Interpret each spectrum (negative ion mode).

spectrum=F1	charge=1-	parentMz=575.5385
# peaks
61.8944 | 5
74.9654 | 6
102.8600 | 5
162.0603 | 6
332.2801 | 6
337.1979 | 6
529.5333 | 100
Likely inorganic or metal-containing ion. Confidence 0.65. Retention 13.0 min. Collision energy 21.5.

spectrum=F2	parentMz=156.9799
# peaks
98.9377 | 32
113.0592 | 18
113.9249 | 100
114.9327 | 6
Likely inorganic or metal-containing ion. Confidence 0.80. Retention 13.1 min. Collision energy 21.5.

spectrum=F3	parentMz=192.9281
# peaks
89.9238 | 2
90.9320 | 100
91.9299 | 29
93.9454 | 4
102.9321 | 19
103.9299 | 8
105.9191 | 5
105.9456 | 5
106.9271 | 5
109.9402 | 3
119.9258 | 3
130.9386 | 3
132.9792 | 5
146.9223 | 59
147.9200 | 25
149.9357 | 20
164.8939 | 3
Likely inorganic or metal-containing ion. Confidence 0.80. Retention 13.0 min. Collision energy 21.5.

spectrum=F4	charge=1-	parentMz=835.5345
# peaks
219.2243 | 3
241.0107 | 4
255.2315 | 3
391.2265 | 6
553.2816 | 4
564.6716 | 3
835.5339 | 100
Ion C43H80O13P-, likely [M-H]- of C43H81O13P; structure open. Retention 13.0 min. Collision energy 21.5.

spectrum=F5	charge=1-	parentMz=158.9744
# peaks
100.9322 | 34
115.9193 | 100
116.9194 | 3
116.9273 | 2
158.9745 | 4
Likely inorganic or metal-containing ion. Confidence 0.80. Retention 13.1 min. Collision energy 21.5.

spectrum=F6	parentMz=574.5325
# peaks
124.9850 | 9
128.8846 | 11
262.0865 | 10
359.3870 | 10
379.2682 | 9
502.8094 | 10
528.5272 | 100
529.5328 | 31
Likely inorganic or metal-containing ion. Confidence 0.65. Retention 13.1 min. Collision energy 21.5.

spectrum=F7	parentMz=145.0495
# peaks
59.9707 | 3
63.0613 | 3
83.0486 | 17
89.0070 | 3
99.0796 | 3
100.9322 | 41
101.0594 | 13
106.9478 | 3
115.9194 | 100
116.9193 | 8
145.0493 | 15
Likely inorganic or metal-containing ion. Confidence 0.80. The spectrum may be mixed. Retention 13.1 min. Collision energy 21.5.

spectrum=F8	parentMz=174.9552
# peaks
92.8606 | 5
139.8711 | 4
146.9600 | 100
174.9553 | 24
Likely inorganic or metal-containing ion. This scan alone may not settle the call. Confidence 0.78. Retention 13.0 min. Collision energy 21.5.

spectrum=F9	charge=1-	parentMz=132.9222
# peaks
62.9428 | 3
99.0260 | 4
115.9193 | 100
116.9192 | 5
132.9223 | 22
Likely inorganic or metal-containing ion. Confidence 0.65. Retention 13.0 min. Collision energy 21.5.

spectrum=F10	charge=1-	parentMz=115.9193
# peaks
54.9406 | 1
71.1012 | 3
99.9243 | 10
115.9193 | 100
Likely inorganic or metal-containing ion. This scan alone may not settle the call. Confidence 0.78. Retention 13.1 min. Collision energy 21.5.

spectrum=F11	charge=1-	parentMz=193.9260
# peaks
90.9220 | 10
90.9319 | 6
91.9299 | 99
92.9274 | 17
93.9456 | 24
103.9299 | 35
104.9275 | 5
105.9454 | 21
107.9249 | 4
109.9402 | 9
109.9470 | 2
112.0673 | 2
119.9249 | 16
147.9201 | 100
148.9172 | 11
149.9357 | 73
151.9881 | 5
Likely inorganic or metal-containing ion. Confidence 0.80. Retention 13.0 min. Collision energy 21.5.

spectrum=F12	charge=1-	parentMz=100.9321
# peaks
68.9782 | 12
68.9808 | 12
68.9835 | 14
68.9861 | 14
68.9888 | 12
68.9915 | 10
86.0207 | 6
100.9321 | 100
Likely inorganic or metal-containing ion. Confidence 0.65. Retention 13.0 min. Collision energy 21.5.

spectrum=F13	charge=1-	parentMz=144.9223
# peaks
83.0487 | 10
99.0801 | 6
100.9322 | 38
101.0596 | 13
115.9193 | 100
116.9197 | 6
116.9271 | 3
Likely inorganic or metal-containing ion. Confidence 0.80. Retention 13.0 min. Collision energy 21.5.

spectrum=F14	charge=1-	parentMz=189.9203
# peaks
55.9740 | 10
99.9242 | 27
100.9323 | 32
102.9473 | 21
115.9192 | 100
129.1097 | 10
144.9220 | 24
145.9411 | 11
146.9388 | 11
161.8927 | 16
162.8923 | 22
Likely inorganic or metal-containing ion. Confidence 0.80. Retention 13.1 min. Collision energy 21.5.

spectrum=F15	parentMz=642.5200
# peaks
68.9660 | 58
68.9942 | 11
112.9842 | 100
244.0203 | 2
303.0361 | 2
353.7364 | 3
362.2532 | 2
Likely inorganic or metal-containing ion. Confidence 0.80. Retention 13.1 min. Collision energy 21.5.

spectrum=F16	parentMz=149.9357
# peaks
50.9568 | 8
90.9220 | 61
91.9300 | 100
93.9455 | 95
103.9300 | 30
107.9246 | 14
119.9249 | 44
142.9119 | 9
Likely inorganic or metal-containing ion. Confidence 0.80. Retention 13.0 min. Collision energy 21.5.

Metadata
Organism: Solanum lycopersicum
Instrument: Thermo Q Exactive Plus Orbitrap
Sample metadata: treatment: hypoxia (48 h waterlogging); method: C30 reversed phase, negative mode; material: roots; strain: Moneymaker; extract: isopropanol/chloroform/methanol lipid extraction; chromatography: Reversed phase; Thermo Accucore C30 (150 x 2.1mm,2.6um)
Dataset: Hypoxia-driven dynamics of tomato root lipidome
